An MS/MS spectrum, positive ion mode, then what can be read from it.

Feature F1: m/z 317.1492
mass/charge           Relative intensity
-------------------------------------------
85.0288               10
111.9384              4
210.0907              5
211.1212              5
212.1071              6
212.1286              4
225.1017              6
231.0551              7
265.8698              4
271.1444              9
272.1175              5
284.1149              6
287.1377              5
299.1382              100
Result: Ion formula probably C17H21N2O4+. This ion alone may not settle the call. Retention time: 6.1 min.

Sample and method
Sample origin: Homo sapiens
Study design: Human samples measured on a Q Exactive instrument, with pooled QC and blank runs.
Method: Q Exactive
Data set: data grenoble-08-06-2020-blabla
Keywords: chu
